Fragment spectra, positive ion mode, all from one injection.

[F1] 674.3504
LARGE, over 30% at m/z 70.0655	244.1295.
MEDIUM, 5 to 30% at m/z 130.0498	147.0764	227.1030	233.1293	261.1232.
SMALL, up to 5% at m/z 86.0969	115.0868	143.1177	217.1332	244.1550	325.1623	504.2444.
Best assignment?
Tentatively CC(N)C(=O)NC(C(=O)N1CCCC1C(=O)NC(Cc1ccc(O)cc1)C(=O)N1CCCC1C(=O)NC(CCC(N)=O)C(=O)O)C(C)C or a related isomer (C32H47N7O9, [M+H]+). Retention 80 s.
Peak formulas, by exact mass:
70.0655 C4H8N+
115.0868 C5H11N2O+
130.0498 C5H8NO3+
143.1177 C7H15N2O+
147.0764 C5H11N2O3+
217.1332 C13H17N2O+
227.1030 C10H15N2O4+
233.1293 C13H17N2O2+
244.1295 C10H18N3O4+
261.1232 C14H17N2O3+
Ranked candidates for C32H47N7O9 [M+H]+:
CC(N)C(=O)NC(C(=O)N1CCCC1C(=O)NC(Cc1ccc(O)cc1)C(=O)N1CCCC1C(=O)NC(CCC(N)=O)C(=O)O)C(C)C (34%)
other (66%)

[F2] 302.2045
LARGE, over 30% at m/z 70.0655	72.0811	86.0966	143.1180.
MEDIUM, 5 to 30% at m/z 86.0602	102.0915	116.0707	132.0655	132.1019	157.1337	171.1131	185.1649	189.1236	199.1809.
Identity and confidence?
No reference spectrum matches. No formula scored well. Small ions: 132.1019 C6H14NO2+, 102.0915 C5H12NO+, 86.0966 C5H12N+, 86.0602 C4H8NO+, 72.0811 C4H10N+, 70.0655 C4H8N+. Retention 81 s.

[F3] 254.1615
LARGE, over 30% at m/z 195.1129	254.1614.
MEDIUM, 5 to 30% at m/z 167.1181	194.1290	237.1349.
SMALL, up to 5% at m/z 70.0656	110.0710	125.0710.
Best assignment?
Tentatively Verpacamide A, NC(N)=NCCCC1NC(=O)C2CCCN2C1=O or a related isomer (C11H19N5O2, [M+H]+). Retention 82 s.
Peak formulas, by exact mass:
167.1181 C9H15N2O+ (C2H5N3O lost)
194.1290 C10H16N3O+ (CH4N2O lost)
195.1129 C10H15N2O2+ (CH5N3 lost)
237.1349 C11H17N4O2+ (NH3 lost)
254.1614 C11H20N5O2+ precursor
Ranked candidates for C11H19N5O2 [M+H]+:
Verpacamide A, NC(N)=NCCCC1NC(=O)C2CCCN2C1=O (60%)
other (40%)

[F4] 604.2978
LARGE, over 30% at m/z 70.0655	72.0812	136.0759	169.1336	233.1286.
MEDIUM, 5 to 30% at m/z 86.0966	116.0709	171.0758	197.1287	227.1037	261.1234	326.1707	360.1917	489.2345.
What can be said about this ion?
Tentatively beta-casochemotide-1, CC(C)C(NC(=O)C1CCCN1C(=O)C(N)Cc1ccc(O)cc1)C(=O)NC(CCC(=O)O)C(=O)N1CCCC1C(=O)O or a related isomer (C29H41N5O9, [M+H]+). Retention 82 s.
Peak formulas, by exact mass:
70.0655 C4H8N+
72.0812 C4H10N+
86.0966 C5H12N+
116.0709 C5H10NO2+
136.0759 C8H10NO+
169.1336 C9H17N2O+
171.0758 C7H11N2O3+
197.1287 C10H17N2O2+
227.1037 C10H15N2O4+
233.1286 C13H17N2O2+
261.1234 C14H17N2O3+
326.1707 C15H24N3O5+
360.1917 C19H26N3O4+
489.2345 C24H33N4O7+
Ranked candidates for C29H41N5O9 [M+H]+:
beta-casochemotide-1, CC(C)C(NC(=O)C1CCCN1C(=O)C(N)Cc1ccc(O)cc1)C(=O)NC(CCC(=O)O)C(=O)N1CCCC1C(=O)O (45%)
other (55%)

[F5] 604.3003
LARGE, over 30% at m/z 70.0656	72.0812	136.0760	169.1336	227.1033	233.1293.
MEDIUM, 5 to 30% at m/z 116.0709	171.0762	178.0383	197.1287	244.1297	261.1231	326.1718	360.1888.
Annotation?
Tentatively beta-casochemotide-1, CC(C)C(NC(=O)C1CCCN1C(=O)C(N)Cc1ccc(O)cc1)C(=O)NC(CCC(=O)O)C(=O)N1CCCC1C(=O)O or a related isomer (C29H41N5O9, [M+H]+). Retention 83 s.
Peak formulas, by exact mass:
70.0656 C4H8N+
72.0812 C4H10N+
116.0709 C5H10NO2+
136.0760 C8H10NO+
169.1336 C9H17N2O+
171.0762 C7H11N2O3+
197.1287 C10H17N2O2+
227.1033 C10H15N2O4+
233.1293 C13H17N2O2+
244.1297 C10H18N3O4+
261.1231 C14H17N2O3+
326.1718 C15H24N3O5+
360.1888 C14H26N5O6+
Ranked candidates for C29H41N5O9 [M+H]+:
beta-casochemotide-1, CC(C)C(NC(=O)C1CCCN1C(=O)C(N)Cc1ccc(O)cc1)C(=O)NC(CCC(=O)O)C(=O)N1CCCC1C(=O)O (44%)
other (56%)

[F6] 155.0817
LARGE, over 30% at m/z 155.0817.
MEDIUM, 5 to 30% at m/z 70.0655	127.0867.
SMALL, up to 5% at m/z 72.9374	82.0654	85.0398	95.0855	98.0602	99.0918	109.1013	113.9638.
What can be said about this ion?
Likely Cyclo-prolylglycine, O=C1NCC(=O)N2CCCC12 or a close isomer (C7H10N2O2, [M+H]+). Retention 84 s.
Peak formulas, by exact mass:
70.0655 C4H8N+ (C3H3NO2 lost)
82.0654 C5H8N+ (C2H3NO2 lost)
85.0398 C3H5N2O+ (C4H6O lost)
98.0602 C5H8NO+ (C2H3NO lost)
99.0918 C5H11N2+ (C2O2 lost)
127.0867 C6H11N2O+ (CO lost)
155.0817 C7H11N2O2+ precursor
Ranked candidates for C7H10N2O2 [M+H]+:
Cyclo-prolylglycine, O=C1NCC(=O)N2CCCC12 (83%)
other (17%)

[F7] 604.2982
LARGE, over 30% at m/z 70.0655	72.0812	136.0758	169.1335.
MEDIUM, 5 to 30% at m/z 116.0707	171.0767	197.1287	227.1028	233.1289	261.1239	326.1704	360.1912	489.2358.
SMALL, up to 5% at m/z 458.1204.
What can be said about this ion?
Tentatively beta-casochemotide-1, CC(C)C(NC(=O)C1CCCN1C(=O)C(N)Cc1ccc(O)cc1)C(=O)NC(CCC(=O)O)C(=O)N1CCCC1C(=O)O or a related isomer (C29H41N5O9, [M+H]+). Class: Polypeptides. Retention 84 s.
Peak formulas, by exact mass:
70.0655 C4H8N+
72.0812 C4H10N+
116.0707 C5H10NO2+
136.0758 C8H10NO+
169.1335 C9H17N2O+
171.0767 C7H11N2O3+
197.1287 C10H17N2O2+
227.1028 C10H15N2O4+
233.1289 C13H17N2O2+
261.1239 C14H17N2O3+
326.1704 C15H24N3O5+
360.1912 C19H26N3O4+
489.2358 C24H33N4O7+
Ranked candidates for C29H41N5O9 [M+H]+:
beta-casochemotide-1, CC(C)C(NC(=O)C1CCCN1C(=O)C(N)Cc1ccc(O)cc1)C(=O)NC(CCC(=O)O)C(=O)N1CCCC1C(=O)O (44%)
other (56%)

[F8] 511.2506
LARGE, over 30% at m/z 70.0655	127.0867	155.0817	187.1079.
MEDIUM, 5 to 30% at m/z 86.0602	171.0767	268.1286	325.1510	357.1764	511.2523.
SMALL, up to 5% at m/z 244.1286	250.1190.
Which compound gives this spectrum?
Tentatively CC(NC(=O)C1CCCN1C(=O)CNC(=O)C1CC(O)CN1C(=O)C1CCCN1C(=O)CN)C(=O)O or a related isomer (C22H34N6O8, [M+H]+). Retention 85 s.
Peak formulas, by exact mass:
70.0655 C4H8N+
86.0602 C4H8NO+
127.0867 C6H11N2O+
155.0817 C7H11N2O2+
171.0767 C7H11N2O3+
187.1079 C8H15N2O3+
250.1190 C12H16N3O3+
325.1510 C14H21N4O5+
357.1764 C15H25N4O6+
511.2523 C22H35N6O8+ precursor
Ranked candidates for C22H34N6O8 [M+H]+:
CC(NC(=O)C1CCCN1C(=O)CNC(=O)C1CC(O)CN1C(=O)C1CCCN1C(=O)CN)C(=O)O (65%)
other (35%)

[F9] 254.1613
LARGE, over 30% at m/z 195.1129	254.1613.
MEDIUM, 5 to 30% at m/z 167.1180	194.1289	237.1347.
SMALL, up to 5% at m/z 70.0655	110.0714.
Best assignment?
Tentatively Verpacamide A, NC(N)=NCCCC1NC(=O)C2CCCN2C1=O or a related isomer (C11H19N5O2, [M+H]+). Class: Carboxylic acids and derivatives. Retention 87 s.
Peak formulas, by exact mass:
70.0655 C4H8N+
167.1180 C9H15N2O+ (C2H5N3O lost)
194.1289 C10H16N3O+ (CH4N2O lost)
195.1129 C10H15N2O2+ (CH5N3 lost)
237.1347 C11H17N4O2+ (NH3 lost)
254.1613 C11H20N5O2+ precursor
Ranked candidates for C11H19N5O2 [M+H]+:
Verpacamide A, NC(N)=NCCCC1NC(=O)C2CCCN2C1=O (60%)
other (40%)

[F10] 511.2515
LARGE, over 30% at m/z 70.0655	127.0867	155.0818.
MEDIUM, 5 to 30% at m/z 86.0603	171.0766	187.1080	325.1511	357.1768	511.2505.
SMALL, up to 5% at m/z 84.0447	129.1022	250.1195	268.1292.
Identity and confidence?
Tentatively CC(NC(=O)C1CCCN1C(=O)CNC(=O)C1CC(O)CN1C(=O)C1CCCN1C(=O)CN)C(=O)O or a related isomer (C22H34N6O8, [M+H]+). Retention 91 s.
Peak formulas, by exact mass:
70.0655 C4H8N+
86.0603 C4H8NO+
127.0867 C6H11N2O+
155.0818 C7H11N2O2+
171.0766 C7H11N2O3+
187.1080 C8H15N2O3+
325.1511 C14H21N4O5+
357.1768 C15H25N4O6+
511.2505 C22H35N6O8+ precursor
Ranked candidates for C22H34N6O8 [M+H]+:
CC(NC(=O)C1CCCN1C(=O)CNC(=O)C1CC(O)CN1C(=O)C1CCCN1C(=O)CN)C(=O)O (64%)
other (36%)

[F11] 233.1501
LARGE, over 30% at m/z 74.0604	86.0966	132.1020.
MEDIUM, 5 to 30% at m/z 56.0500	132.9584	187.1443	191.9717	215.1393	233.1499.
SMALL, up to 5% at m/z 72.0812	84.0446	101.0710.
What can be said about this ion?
C10H21N2O4+; most likely C10H20N2O4 as [M+H]+. No structure assigned. Class: Carboxylic acids and derivatives. Retention 92 s.
Peak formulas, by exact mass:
56.0500 C3H6N+
74.0604 C3H8NO+
86.0966 C5H12N+
132.1020 C6H14NO2+
187.1443 C9H19N2O2+ (CH2O2 lost)
215.1393 C10H19N2O3+ (H2O lost)
233.1499 C10H21N2O4+ precursor
Ranked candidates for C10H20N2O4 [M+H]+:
Threonylleucine, CC(C)CC(NC(=O)C(N)C(C)O)C(=O)O (30%)
Thr-Ile, CCC(C)C(NC(=O)C(N)C(C)O)C(=O)O (10%)
other (60%)

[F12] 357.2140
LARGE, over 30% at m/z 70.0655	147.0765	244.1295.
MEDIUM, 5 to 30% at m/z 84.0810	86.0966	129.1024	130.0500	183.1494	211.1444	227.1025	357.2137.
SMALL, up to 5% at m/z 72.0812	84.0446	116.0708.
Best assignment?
Tentatively Ile-Pro-Gln, CCC(C)C(N)C(=O)N1CCCC1C(=O)NC(CCC(N)=O)C(=O)O or a related isomer (C16H28N4O5, [M+H]+). Retention 94 s.
Peak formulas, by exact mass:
70.0655 C4H8N+
84.0446 C4H6NO+
84.0810 C5H10N+
86.0966 C5H12N+
129.1024 C6H13N2O+
130.0500 C5H8NO3+
147.0765 C5H11N2O3+
183.1494 C10H19N2O+
211.1444 C11H19N2O2+
227.1025 C10H15N2O4+
244.1295 C10H18N3O4+
357.2137 C16H29N4O5+ precursor
Ranked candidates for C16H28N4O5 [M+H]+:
Leu-Pro-Gln, CC(C)CC(N)C(=O)N1CCCC1C(=O)NC(CCC(N)=O)C(=O)O (15%)
Ile-Pro-Gln, CCC(C)C(N)C(=O)N1CCCC1C(=O)NC(CCC(N)=O)C(=O)O (12%)
other (73%)

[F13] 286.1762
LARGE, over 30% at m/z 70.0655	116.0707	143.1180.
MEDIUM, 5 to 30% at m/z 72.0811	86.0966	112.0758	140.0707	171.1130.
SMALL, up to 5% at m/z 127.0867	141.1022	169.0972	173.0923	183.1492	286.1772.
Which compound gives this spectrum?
Tentatively Ala-Val-Pro, CC(N)C(=O)NC(C(=O)N1CCCC1C(=O)O)C(C)C or a related isomer (C13H23N3O4, [M+H]+). Class: Carboxylic acids and derivatives. Retention 94 s.
Peak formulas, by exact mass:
70.0655 C4H8N+
72.0811 C4H10N+
86.0966 C5H12N+
112.0758 C6H10NO+
116.0707 C5H10NO2+
140.0707 C7H10NO2+
143.1180 C7H15N2O+
171.1130 C8H15N2O2+
183.1492 C10H19N2O+
286.1772 C13H24N3O4+ precursor
Ranked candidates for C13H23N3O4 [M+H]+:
Ala-Val-Pro, CC(N)C(=O)NC(C(=O)N1CCCC1C(=O)O)C(C)C (31%)
Val-Ala-Pro, CC(NC(=O)C(N)C(C)C)C(=O)N1CCCC1C(=O)O (4%)
CC(C)CC(N)C(=O)NCC(=O)N1CCCC1C(=O)O (4%)
other (61%)

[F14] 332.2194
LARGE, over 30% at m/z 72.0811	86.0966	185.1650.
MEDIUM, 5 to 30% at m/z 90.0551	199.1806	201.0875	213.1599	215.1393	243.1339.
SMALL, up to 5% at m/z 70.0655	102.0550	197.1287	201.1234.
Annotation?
Tentatively Leu-Val-Thr, CC(C)CC(N)C(=O)NC(C(=O)NC(C(=O)O)C(C)O)C(C)C or a related isomer (C15H29N3O5, [M+H]+). Class: Polypeptides. Retention 99 s.
Peak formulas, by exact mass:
72.0811 C4H10N+
86.0966 C5H12N+
90.0551 C3H8NO2+
185.1650 C10H21N2O+
197.1287 C10H17N2O2+
199.1806 C11H23N2O+
201.0875 C8H13N2O4+
213.1599 C11H21N2O2+
215.1393 C10H19N2O3+
243.1339 C11H19N2O4+ (C4H11NO lost)
Ranked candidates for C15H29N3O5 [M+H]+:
Leu-Val-Thr, CC(C)CC(N)C(=O)NC(C(=O)NC(C(=O)O)C(C)O)C(C)C (9%)
Val-Leu-Thr, CC(C)CC(NC(=O)C(N)C(C)C)C(=O)NC(C(=O)O)C(C)O (5%)
Ile-Val-Thr, CCC(C)C(N)C(=O)NC(C(=O)NC(C(=O)O)C(C)O)C(C)C (4%)
other (82%)

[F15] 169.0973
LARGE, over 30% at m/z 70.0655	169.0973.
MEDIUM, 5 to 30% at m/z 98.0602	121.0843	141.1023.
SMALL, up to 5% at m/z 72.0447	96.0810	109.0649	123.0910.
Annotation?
[M+H]+ of C8H12N2O2, probably Cyclo(-Ala-Pro), CC1N=C(O)C2CCCN2C1=O. Retention 100 s.
Peak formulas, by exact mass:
70.0655 C4H8N+ pyrrolinium (proline/pyrrolidine immonium)
72.0447 C3H6NO+ (C5H7NO lost)
96.0810 C6H10N+ (C2H3NO2 lost)
98.0602 C5H8NO+ (C3H5NO lost)
109.0649 C7H9O+ (CH4N2O lost)
141.1023 C7H13N2O+ (CO lost)
169.0973 C8H13N2O2+ precursor
Ranked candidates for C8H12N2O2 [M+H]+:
Cyclo(-Ala-Pro), CC1N=C(O)C2CCCN2C1=O (71%)
other (29%)

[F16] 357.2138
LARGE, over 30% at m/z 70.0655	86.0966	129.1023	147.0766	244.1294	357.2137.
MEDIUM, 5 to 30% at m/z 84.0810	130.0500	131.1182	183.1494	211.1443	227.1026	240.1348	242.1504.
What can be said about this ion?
Tentatively Ile-Pro-Gln, CCC(C)C(N)C(=O)N1CCCC1C(=O)NC(CCC(N)=O)C(=O)O or a related isomer (C16H28N4O5, [M+H]+). Retention 100 s.
Peak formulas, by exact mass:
70.0655 C4H8N+
84.0810 C5H10N+
86.0966 C5H12N+
129.1023 C6H13N2O+
130.0500 C5H8NO3+
131.1182 C6H15N2O+
147.0766 C5H11N2O3+
183.1494 C10H19N2O+
211.1443 C11H19N2O2+
227.1026 C10H15N2O4+
240.1348 C11H18N3O3+
242.1504 C11H20N3O3+
244.1294 C10H18N3O4+
357.2137 C16H29N4O5+ precursor
Ranked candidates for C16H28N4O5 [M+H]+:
Leu-Pro-Gln, CC(C)CC(N)C(=O)N1CCCC1C(=O)NC(CCC(N)=O)C(=O)O (15%)
Ile-Pro-Gln, CCC(C)C(N)C(=O)N1CCCC1C(=O)NC(CCC(N)=O)C(=O)O (12%)
other (73%)

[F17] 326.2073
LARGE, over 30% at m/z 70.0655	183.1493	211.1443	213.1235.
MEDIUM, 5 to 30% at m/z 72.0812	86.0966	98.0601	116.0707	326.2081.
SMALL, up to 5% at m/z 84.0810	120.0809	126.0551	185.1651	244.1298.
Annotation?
Tentatively Ile-Pro-Pro, CCC(C)C(N)C(=O)N1CCCC1C(=O)N1CCCC1C(=O)O or a related isomer (C16H27N3O4, [M+H]+). Retention 101 s.
Peak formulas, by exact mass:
70.0655 C4H8N+
72.0812 C4H10N+
84.0810 C5H10N+
86.0966 C5H12N+
98.0601 C5H8NO+
116.0707 C5H10NO2+
183.1493 C10H19N2O+
211.1443 C11H19N2O2+
213.1235 C10H17N2O3+
244.1298 C10H18N3O4+ (C6H10 lost)
326.2081 C16H28N3O4+ precursor
Ranked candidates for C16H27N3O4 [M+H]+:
Ile-Pro-Pro, CCC(C)C(N)C(=O)N1CCCC1C(=O)N1CCCC1C(=O)O (57%)
Leu-Pro-Pro, CC(C)CC(N)C(=O)N1CCCC1C(=O)N1CCCC1C(=O)O (13%)
other (30%)

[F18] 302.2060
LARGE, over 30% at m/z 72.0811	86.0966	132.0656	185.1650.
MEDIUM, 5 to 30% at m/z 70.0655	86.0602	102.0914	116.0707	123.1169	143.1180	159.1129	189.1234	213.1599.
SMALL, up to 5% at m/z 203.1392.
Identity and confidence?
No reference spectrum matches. No formula scored well. Small ions: 159.1129 C7H15N2O2+, 143.1180 C7H15N2O+, 132.0656 C5H10NO3+, 123.1169 C9H15+, 116.0707 C5H10NO2+, 102.0914 C5H12NO+, 86.0966 C5H12N+, 86.0602 C4H8NO+, 72.0811 C4H10N+, 70.0655 C4H8N+. Retention 102 s.

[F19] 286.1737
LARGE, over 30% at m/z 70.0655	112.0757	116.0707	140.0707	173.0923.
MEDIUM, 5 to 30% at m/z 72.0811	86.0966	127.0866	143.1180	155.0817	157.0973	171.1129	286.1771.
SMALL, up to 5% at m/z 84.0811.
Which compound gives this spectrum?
Best ion formula, uncertain: C13H24N3O4+. Retention 103 s.
Peak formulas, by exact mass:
70.0655 C4H8N+
72.0811 C4H10N+
84.0811 C5H10N+
86.0966 C5H12N+
112.0757 C6H10NO+
116.0707 C5H10NO2+
127.0866 C6H11N2O+
140.0707 C7H10NO2+
143.1180 C7H15N2O+
155.0817 C7H11N2O2+
157.0973 C7H13N2O2+
171.1129 C8H15N2O2+
173.0923 C7H13N2O3+
286.1771 C13H24N3O4+ precursor

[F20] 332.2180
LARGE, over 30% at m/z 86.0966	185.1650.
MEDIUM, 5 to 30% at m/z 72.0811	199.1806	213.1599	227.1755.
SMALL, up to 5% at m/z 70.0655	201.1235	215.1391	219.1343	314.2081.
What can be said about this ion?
C15H30N3O5+; most likely C15H29N3O5 as [M+H]+. No structure assigned. Retention 105 s.
Peak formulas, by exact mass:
72.0811 C4H10N+
86.0966 C5H12N+
185.1650 C10H21N2O+
199.1806 C11H23N2O+
213.1599 C11H21N2O2+
227.1755 C12H23N2O2+
Ranked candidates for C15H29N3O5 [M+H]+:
Ile-Ile-Ser, CCC(C)C(N)C(=O)NC(C(=O)NC(CO)C(=O)O)C(C)CC (9%)
Ile-Leu-Ser, CCC(C)C(N)C(=O)NC(CC(C)C)C(=O)NC(CO)C(=O)O (8%)
Leu-Ile-Ser, CCC(C)C(NC(=O)C(N)CC(C)C)C(=O)NC(CO)C(=O)O (7%)
Leu-Leu-Ser, CC(C)CC(N)C(=O)NC(CC(C)C)C(=O)NC(CO)C(=O)O (5%)
other (71%)

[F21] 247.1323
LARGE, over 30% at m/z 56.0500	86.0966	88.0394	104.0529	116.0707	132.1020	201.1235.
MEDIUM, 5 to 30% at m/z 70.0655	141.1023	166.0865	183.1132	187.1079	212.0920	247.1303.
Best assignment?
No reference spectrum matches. No formula scored well. Small ions: 141.1023 C7H13N2O+, 86.0966 C5H12N+, 70.0655 C4H8N+, 56.0500 C3H6N+. Retention 105 s.

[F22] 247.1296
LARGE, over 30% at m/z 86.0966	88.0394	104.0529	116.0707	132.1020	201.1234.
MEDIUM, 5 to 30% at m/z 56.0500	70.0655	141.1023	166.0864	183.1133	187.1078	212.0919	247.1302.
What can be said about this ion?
Tentatively Asp-Ile, CCC(C)C(NC(=O)C(N)CC(=O)O)C(=O)O or a related isomer (C10H18N2O5, [M+H]+). Class: Carboxylic acids and derivatives. Retention 109 s.
Peak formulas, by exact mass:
56.0500 C3H6N+
70.0655 C4H8N+
86.0966 C5H12N+
88.0394 C3H6NO2+
116.0707 C5H10NO2+
132.1020 C6H14NO2+
141.1023 C7H13N2O+
166.0864 C9H12NO2+ (CH7NO3 lost)
183.1133 C9H15N2O2+ (CH2O2 + H2O lost)
187.1078 C8H15N2O3+ (C2H4O2 lost)
201.1234 C9H17N2O3+ (CH2O2 lost)
212.0919 C10H14NO4+ (H2O + NH3 lost)
247.1302 C10H19N2O5+ precursor
Ranked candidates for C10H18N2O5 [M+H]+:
Asp-Ile, CCC(C)C(NC(=O)C(N)CC(=O)O)C(=O)O (63%)
aspartylleucine, CC(C)CC(NC(=O)C(N)CC(=O)O)C(=O)O (11%)
other (26%)

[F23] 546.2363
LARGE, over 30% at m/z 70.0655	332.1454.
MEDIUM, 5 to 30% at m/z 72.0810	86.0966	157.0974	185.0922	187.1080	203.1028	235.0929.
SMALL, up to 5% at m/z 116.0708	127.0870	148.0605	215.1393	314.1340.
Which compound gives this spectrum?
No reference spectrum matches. No formula scored well. Small ions: 157.0974 C7H13N2O2+, 86.0966 C5H12N+, 72.0810 C4H10N+, 70.0655 C4H8N+. Retention 110 s.

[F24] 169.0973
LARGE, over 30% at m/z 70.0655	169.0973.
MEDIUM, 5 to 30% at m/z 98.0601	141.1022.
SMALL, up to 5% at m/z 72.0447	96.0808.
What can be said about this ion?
[M+H]+ of C8H12N2O2, probably Cyclo(-Ala-Pro), CC1N=C(O)C2CCCN2C1=O. Retention 112 s.
Peak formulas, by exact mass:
70.0655 C4H8N+ pyrrolinium (proline/pyrrolidine immonium)
72.0447 C3H6NO+ (C5H7NO lost)
98.0601 C5H8NO+ (C3H5NO lost)
141.1022 C7H13N2O+ (CO lost)
169.0973 C8H13N2O2+ precursor
Ranked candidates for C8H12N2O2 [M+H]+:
Cyclo(-Ala-Pro), CC1N=C(O)C2CCCN2C1=O (71%)
other (29%)

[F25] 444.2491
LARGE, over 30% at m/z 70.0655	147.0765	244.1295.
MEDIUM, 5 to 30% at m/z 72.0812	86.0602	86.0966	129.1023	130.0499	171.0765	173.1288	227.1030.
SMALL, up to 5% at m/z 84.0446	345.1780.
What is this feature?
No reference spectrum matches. Candidate ion formulas, none certain: C24H34N3O5+, score 0.28. Small ions: 173.1288 C8H17N2O2+, 171.0765 C7H11N2O3+, 147.0765 C5H11N2O3+, 130.0499 C5H8NO3+, 129.1023 C6H13N2O+, 86.0966 C5H12N+, 86.0602 C4H8NO+, 72.0812 C4H10N+, 70.0655 C4H8N+. Retention 117 s.

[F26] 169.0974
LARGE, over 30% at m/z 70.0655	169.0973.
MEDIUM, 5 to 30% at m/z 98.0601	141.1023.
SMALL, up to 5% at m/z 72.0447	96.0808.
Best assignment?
[M+H]+ of C8H12N2O2, probably Cyclo(-Ala-Pro), CC1N=C(O)C2CCCN2C1=O. Retention 118 s.
Peak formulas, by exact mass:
70.0655 C4H8N+ pyrrolinium (proline/pyrrolidine immonium)
72.0447 C3H6NO+ (C5H7NO lost)
96.0808 C6H10N+ (C2H3NO2 lost)
98.0601 C5H8NO+ (C3H5NO lost)
141.1023 C7H13N2O+ (CO lost)
169.0973 C8H13N2O2+ precursor
Ranked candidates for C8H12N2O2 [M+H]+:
Cyclo(-Ala-Pro), CC1N=C(O)C2CCCN2C1=O (71%)
other (29%)

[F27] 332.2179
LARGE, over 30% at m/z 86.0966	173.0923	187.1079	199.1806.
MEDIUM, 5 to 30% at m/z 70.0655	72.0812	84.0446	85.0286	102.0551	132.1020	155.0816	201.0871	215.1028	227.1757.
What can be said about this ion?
Tentatively Leu-Ile-Ser, CCC(C)C(NC(=O)C(N)CC(C)C)C(=O)NC(CO)C(=O)O or a related isomer (C15H29N3O5, [M+H]+). Retention 118 s.
Peak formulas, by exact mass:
70.0655 C4H8N+
72.0812 C4H10N+
84.0446 C4H6NO+
85.0286 C4H5O2+
86.0966 C5H12N+
102.0551 C4H8NO2+
132.1020 C6H14NO2+
155.0816 C7H11N2O2+
173.0923 C7H13N2O3+
187.1079 C8H15N2O3+
199.1806 C11H23N2O+
201.0871 C8H13N2O4+
215.1028 C9H15N2O4+
227.1757 C12H23N2O2+

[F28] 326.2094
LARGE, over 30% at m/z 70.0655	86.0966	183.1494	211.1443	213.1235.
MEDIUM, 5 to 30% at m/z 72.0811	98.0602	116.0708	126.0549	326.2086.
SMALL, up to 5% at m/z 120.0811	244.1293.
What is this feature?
Tentatively Ile-Pro-Pro, CCC(C)C(N)C(=O)N1CCCC1C(=O)N1CCCC1C(=O)O or a related isomer (C16H27N3O4, [M+H]+). Retention 120 s.
Peak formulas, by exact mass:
70.0655 C4H8N+
72.0811 C4H10N+
86.0966 C5H12N+
98.0602 C5H8NO+
116.0708 C5H10NO2+
126.0549 C6H8NO2+
183.1494 C10H19N2O+
211.1443 C11H19N2O2+
213.1235 C10H17N2O3+
326.2086 C16H28N3O4+ precursor
Ranked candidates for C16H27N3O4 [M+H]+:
Ile-Pro-Pro, CCC(C)C(N)C(=O)N1CCCC1C(=O)N1CCCC1C(=O)O (57%)
Leu-Pro-Pro, CC(C)CC(N)C(=O)N1CCCC1C(=O)N1CCCC1C(=O)O (13%)
other (30%)

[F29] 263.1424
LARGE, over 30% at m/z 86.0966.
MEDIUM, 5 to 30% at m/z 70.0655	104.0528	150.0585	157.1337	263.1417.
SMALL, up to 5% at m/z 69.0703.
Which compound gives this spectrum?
C11H23N2O3S+; most likely C11H22N2O3S as [M+H]+. No structure assigned. Retention 122 s.
Peak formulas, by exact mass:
70.0655 C4H8N+
86.0966 C5H12N+
104.0528 C4H10NS+
150.0585 C5H12NO2S+
157.1337 C8H17N2O+
263.1417 C11H23N2O3S+ precursor
Ranked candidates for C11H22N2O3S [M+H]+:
Leu-met, CSCCC(NC(=O)C(N)CC(C)C)C(=O)O (17%)
H-Ile-Met-OH, CCC(C)C(N)C(=O)NC(CCSC)C(=O)O (7%)
other (76%)

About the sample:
Source: Bacteroides thetaiotaomicron
Instrument: Q Exactive
Study design: Bacteroides thetaiotaomicron was cultured anaerobically in PSB medium enriched with extracts of burger ingredients. Cultures and uninoculated ingredient-medium references were sampled at 0 h and 72 h to see how the gut bacterium transforms food compounds.
Treatment: Lettuce extract
Time: 0 h
Method: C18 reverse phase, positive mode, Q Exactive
Strain: VPI-5482
Extract: C18 SPE, methanol-water (1:1)
Medium: PSB
Title: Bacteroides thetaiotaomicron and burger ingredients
